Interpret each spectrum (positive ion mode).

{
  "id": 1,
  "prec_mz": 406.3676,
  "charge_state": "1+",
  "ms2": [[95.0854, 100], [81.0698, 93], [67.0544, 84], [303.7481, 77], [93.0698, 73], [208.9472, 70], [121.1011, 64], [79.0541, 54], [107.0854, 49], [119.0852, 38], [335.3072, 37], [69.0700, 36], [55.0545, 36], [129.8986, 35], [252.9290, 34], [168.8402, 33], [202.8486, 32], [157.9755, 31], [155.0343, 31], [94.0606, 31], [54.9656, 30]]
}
Main product ions: 95.0854 C7H11+, 93.0698 C7H9+, 81.0698 C6H9+, 67.0544 C5H7+. Tentative composition C26H48NO2+. Retention 10.9 min. CE 40.

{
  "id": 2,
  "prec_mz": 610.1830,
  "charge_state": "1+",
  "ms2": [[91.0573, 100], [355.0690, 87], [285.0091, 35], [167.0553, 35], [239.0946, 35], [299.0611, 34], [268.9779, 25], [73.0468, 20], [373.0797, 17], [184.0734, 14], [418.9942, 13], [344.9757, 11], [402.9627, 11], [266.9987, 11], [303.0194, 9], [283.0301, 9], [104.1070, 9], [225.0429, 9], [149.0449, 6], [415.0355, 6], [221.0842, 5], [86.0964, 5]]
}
Likely siloxane background ion. Retention 10.9 min. CE 40.

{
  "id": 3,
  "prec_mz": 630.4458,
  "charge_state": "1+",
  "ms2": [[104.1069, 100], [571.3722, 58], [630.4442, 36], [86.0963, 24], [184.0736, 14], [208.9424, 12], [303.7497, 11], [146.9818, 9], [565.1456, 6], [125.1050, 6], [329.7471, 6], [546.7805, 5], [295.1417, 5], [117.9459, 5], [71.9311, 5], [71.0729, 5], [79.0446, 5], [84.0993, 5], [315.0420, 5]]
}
Mass differences fit C3H9N to 571.3722. Peaks explained: 571.3722 C29H57NaO7P+, 146.9818 C2H5NaO4P+, 104.1069 C5H14NO+, 86.0963 C5H12N+. Tentatively the lipid LPC 24:0 (C32H66NO7P, [M+Na]+). Retention 10.9 min. CE 40.

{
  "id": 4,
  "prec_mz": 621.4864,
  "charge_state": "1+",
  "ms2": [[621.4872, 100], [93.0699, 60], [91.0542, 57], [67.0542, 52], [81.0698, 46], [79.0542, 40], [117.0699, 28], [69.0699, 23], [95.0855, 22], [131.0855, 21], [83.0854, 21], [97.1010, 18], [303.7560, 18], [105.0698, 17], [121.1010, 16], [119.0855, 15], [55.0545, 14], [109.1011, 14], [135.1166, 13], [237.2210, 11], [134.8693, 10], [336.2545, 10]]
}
Fragment formulas: 93.0699 C7H9+, 91.0542 C7H7+, 67.0542 C5H7+. Tentative composition C41H65O4+. Retention 11.0 min. CE 40.

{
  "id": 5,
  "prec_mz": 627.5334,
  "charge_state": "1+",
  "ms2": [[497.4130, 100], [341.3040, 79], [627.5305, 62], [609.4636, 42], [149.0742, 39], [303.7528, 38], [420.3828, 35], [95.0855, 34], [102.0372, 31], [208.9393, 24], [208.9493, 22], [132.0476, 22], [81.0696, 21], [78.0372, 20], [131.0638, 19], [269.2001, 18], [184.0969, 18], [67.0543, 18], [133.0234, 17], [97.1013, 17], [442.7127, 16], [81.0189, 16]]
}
By mass alone: 95.0855 C7H11+, 81.0696 C6H9+, 67.0543 C5H7+. Retention 11.0 min. CE 40.

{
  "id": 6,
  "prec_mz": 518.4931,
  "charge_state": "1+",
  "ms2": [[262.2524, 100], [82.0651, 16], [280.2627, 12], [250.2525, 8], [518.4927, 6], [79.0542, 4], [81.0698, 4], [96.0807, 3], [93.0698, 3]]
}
Assigned ions: 280.2627 C18H34NO+, 262.2524 C18H32N+, 250.2525 C17H32N+, 82.0651 C5H8N+, 79.0542 C6H7+. Tentatively the lipid Cer 34:2;O2 (C34H65NO3, [M+H-H2O]+). Retention 11.1 min. CE 40.

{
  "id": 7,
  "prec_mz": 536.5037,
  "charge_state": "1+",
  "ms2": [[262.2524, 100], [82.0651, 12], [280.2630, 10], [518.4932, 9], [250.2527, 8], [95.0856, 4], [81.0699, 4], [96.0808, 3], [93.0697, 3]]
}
Fragments: 280.2630 C18H34NO+, 262.2524 C18H32N+, 82.0651 C5H8N+. Tentatively the lipid Cer 34:2;O2 (C34H65NO3, [M+H]+). Retention 11.1 min. CE 40.

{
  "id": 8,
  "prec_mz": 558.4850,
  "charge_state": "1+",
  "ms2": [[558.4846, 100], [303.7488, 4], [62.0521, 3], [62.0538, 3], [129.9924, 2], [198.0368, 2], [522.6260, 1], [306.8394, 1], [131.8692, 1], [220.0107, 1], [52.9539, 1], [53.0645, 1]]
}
Composition C34H65NNaO3+; not identified further. This ion alone may not settle the call. Retention 11.1 min. CE 40.

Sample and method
Sample origin: Homo sapiens
MS platform: Thermo Q Exactive HF-X Orbitrap
This injection: treatment: beta-glucan; method: reversed phase C18, positive mode; material: monocytes (cultured cells); sample source: Cultured cells
Study: Lactate activates trained immunity by fueling the tricarboxylic acid cycle and regulating histone lactylation
Accession: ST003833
